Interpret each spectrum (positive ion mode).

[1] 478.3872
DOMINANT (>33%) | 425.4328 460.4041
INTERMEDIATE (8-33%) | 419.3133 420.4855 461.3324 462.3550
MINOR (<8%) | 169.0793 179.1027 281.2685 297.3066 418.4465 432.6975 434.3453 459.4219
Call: Fragments: 462.3550 C28H48NO4+, 419.3133 C26H43O4+. Ion formula probably C29H52NO4+. Retention time: 4368 s.

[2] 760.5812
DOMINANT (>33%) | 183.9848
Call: The ion is C42H83NO8P+. This scan alone may not settle the call. Retention time: 4374 s.

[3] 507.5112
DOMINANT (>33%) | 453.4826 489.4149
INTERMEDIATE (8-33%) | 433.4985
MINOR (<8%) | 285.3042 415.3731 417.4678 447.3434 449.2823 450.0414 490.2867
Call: Ion formula probably C34H67O2+. This scan alone may not settle the call. Retention time: 4396 s.

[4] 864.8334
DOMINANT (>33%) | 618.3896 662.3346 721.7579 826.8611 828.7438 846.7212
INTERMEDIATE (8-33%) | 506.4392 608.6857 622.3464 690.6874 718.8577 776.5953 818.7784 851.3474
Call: Ion formula probably C55H110NO5+. This scan alone may not settle the call. Retention time: 4402 s.

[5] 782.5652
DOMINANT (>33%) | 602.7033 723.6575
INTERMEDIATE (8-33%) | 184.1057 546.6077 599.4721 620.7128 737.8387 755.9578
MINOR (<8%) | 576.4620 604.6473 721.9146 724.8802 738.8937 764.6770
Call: Ion formula probably C44H81NO8P+. Retention time: 4394 s.

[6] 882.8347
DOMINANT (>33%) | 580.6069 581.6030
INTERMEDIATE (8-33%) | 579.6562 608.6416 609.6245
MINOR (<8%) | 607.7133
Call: Ion formula probably C55H110NO6+. The selected precursor is its M+2 isotope peak. Retention time: 4372 s.

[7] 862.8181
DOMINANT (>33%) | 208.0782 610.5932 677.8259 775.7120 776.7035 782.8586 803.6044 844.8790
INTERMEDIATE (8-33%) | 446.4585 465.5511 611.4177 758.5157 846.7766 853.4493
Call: Ion formula probably C55H108NO5+. This scan alone may not settle the call. Retention time: 4369 s.

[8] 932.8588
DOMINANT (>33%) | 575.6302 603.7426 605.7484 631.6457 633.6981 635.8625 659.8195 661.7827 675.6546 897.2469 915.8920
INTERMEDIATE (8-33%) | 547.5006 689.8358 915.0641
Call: Ion formula probably C59H114NO6+. Retention time: 4383 s.

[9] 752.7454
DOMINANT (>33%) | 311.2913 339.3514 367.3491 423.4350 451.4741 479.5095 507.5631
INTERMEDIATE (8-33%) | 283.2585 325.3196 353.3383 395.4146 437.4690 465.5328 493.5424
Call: Ion formula probably C48H98NO4+. This scan alone may not settle the call. Retention time: 4371 s.

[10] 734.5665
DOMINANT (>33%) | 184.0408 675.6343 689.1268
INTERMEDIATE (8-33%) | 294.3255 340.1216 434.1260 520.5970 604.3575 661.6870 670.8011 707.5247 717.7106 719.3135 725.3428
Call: Ion formula probably C40H81NO8P+. Retention time: 4365 s.

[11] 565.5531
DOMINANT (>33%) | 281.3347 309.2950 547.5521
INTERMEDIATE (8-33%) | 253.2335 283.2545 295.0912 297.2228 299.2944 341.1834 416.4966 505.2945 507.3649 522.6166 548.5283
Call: Ion formula probably C37H73O3+. This scan alone may not settle the call. Retention time: 4406 s.

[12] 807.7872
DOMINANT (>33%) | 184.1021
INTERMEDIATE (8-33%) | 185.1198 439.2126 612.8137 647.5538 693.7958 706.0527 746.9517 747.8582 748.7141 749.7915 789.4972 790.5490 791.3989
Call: Losses from the precursor: C3H9N to 748.7141. Ion formula probably C51H103N2O4+. This ion alone may not settle the call. Retention time: 4386 s.

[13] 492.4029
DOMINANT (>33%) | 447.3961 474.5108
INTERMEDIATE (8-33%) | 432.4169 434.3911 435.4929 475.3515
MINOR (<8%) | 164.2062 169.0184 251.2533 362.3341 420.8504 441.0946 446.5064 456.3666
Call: Ion formula probably C30H54NO4+. This scan alone may not settle the call. Some main peaks are unassigned, so the spectrum may be mixed. Retention time: 4418 s.

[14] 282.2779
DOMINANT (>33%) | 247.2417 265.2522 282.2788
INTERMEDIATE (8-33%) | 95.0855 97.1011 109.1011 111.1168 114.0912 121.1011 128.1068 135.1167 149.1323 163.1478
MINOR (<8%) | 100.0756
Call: Losses from the precursor: NH3 to 265.2522, H2O + NH3 to 247.2417. A weak lead: FA 18:1 amide, C18H35NO, [M+H]+. Retention time: 4393 s.

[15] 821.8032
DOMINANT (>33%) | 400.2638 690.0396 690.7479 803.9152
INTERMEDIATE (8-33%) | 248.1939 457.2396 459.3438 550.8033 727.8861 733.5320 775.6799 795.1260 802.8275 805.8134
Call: Ion formula probably C52H105N2O4+. This ion alone may not settle the call. Retention time: 4412 s.

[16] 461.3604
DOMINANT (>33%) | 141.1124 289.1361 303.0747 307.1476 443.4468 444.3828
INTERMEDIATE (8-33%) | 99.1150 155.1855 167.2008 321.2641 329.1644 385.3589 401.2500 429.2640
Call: The ion is C29H49O4+. This scan alone may not settle the call. Some main peaks are unassigned, so the spectrum may be mixed. Retention time: 4421 s.

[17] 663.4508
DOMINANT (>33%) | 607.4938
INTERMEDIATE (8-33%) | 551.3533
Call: The ion is C42H64O4P+. This scan alone may not settle the call. Some main peaks are unassigned, so the spectrum may be mixed. Retention time: 4439 s.

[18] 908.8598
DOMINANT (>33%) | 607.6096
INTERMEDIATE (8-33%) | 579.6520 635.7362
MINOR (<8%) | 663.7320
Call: Ion formula probably C57H114NO6+. Retention time: 4410 s.

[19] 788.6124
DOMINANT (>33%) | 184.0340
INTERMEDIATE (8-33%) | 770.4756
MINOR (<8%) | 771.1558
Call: Ion formula probably C44H87NO8P+. Retention time: 4398 s.

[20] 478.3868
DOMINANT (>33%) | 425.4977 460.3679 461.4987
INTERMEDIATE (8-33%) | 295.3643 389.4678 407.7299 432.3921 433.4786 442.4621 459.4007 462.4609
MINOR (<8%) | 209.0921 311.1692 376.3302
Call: Ion formula probably C29H52NO4+. This scan alone may not settle the call. Retention time: 4429 s.

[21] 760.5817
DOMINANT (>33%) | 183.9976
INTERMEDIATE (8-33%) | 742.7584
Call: The ion is C42H83NO8P+. This scan alone may not settle the call. Some main peaks are unassigned, so the spectrum may be mixed. Retention time: 4433 s.

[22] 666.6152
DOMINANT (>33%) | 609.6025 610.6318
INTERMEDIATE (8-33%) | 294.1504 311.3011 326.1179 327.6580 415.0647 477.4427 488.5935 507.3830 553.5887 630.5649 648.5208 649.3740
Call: Ion formula probably C45H80NO2+. This scan alone may not settle the call. Retention time: 4377 s.

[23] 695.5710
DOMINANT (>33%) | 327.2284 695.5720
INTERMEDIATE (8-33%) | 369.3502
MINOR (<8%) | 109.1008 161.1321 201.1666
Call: Likely the lipid CE 20:4 (C47H76O2, [M+Na]+). This scan alone may not settle the call. Retention time: 4360 s.

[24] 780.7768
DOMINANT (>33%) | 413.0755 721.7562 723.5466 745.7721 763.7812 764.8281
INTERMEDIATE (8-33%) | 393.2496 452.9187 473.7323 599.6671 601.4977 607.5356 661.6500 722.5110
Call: Ion formula probably C50H102NO4+. This scan alone may not settle the call. Retention time: 4400 s.

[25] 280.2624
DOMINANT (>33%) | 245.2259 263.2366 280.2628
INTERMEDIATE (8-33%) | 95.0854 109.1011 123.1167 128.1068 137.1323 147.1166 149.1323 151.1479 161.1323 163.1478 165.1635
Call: Losses from the precursor: NH3 to 263.2366, H2O + NH3 to 245.2259. Main product ions: 263.2366 C18H31O+, 245.2259 C18H29+, 95.0854 C7H11+. A weak lead: FA 18:2 amide, C18H33NO, [M+H]+. Retention time: 4389 s.

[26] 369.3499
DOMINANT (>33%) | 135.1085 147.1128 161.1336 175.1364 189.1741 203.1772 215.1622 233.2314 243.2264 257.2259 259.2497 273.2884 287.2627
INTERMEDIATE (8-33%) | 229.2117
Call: The ion is C27H45+. This scan alone may not settle the call. Some main peaks are unassigned, so the spectrum may be mixed. Retention time: 4423 s.

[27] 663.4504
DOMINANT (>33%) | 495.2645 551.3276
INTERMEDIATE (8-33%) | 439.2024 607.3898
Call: Losses from the precursor: C4H8 to 607.3898. Fragments: 551.3276 C34H48O4P+, 495.2645 C30H40O4P+. Likely Tris(2,4-di-tert-butylphenyl)phosphate, CC(C)(C)c1ccc(OP(=O)(Oc2ccc(C(C)(C)C)cc2C(C)(C)C)Oc2ccc(C(C)(C)C)cc2C(C)(C)C)c(C(C)(C)C)c1 (C42H63O4P, [M+H]+). Likely class: Organic phosphoric acids and derivatives. Retention time: 4377 s.
Possible structures for C42H63O4P [M+H]+ (probability): Tris(2,4-di-tert-butylphenyl)phosphate, CC(C)(C)c1ccc(OP(=O)(Oc2ccc(C(C)(C)C)cc2C(C)(C)C)Oc2ccc(C(C)(C)C)cc2C(C)(C)C)c(C(C)(C)C)c1 0.80 | tris(3,5-ditert-butylphenyl) phosphate, CC(C)(C)c1cc(OP(=O)(Oc2cc(C(C)(C)C)cc(C(C)(C)C)c2)Oc2cc(C(C)(C)C)cc(C(C)(C)C)c2)cc(C(C)(C)C)c1 0.04 | not listed 0.16

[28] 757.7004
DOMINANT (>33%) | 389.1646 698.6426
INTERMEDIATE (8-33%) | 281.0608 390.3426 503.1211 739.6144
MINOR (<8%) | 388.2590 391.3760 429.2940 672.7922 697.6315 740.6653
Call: Ion formula probably C48H94NaO4+. This ion alone may not settle the call. Retention time: 4381 s.

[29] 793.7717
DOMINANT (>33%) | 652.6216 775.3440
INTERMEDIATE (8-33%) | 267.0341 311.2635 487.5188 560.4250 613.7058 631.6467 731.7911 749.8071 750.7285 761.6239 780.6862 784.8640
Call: Main product ions: 652.6216 C41H82NO4+, 631.6467 C42H83N2O+. Ion formula probably C50H101N2O4+. Retention time: 4372 s.

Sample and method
Species: Mus musculus
Mass spectrometer: LTQ Orbitrap Velos
Preparation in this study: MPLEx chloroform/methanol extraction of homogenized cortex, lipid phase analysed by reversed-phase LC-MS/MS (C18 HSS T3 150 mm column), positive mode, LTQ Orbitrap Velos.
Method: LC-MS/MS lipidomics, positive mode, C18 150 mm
Material: brain cortex
Extract: MPLEx chloroform/methanol, lipid phase
Treatment: West Nile virus E218A mutant
Time: 6 days
Strain: C57BL/6J
Study: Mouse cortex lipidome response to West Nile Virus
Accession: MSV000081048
